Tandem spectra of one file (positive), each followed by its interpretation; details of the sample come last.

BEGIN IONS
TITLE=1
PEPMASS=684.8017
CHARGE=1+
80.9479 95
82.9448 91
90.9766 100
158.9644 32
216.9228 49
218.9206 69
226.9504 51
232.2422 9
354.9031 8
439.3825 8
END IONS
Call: Likely inorganic or metal-containing ion. (p = 0.80). RT = 8.3 min Energy setting: 50.

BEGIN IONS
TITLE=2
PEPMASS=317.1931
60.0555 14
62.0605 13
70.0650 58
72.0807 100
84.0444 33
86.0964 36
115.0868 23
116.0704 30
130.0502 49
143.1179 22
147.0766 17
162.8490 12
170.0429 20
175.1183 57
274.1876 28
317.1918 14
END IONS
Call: Fragments with one fitting formula: 143.1179 C7H15N2O+, 116.0704 C5H10NO2+, 115.0868 C5H11N2O+, 86.0964 C5H12N+, 84.0444 C4H6NO+, 72.0807 C4H10N+, 70.0650 C4H8N+. Possible markers: 86.0964 (leucine or isoleucine immonium), 84.0444 (glutamate or glutamine fragment), 70.0650 (proline immonium). No confident formula. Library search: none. The spectrum may be mixed. RT = 8.7 min Energy setting: 50.

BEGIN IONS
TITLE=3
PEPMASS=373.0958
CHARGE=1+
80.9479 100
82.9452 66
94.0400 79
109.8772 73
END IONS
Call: Ion formula probably C13H23N2NaO5PS+. Another ion of the same compound would help confirm this. Some main peaks are unassigned, so the spectrum may be mixed. RT = 8.3 min Energy setting: 50.

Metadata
Organism: Escherichia coli
Acquired on: Thermo Orbitrap Exploris 240
Sample metadata: dose: 4x MIC; material: culture supernatant; time: 2 h; strain: clinical isolate
Dataset: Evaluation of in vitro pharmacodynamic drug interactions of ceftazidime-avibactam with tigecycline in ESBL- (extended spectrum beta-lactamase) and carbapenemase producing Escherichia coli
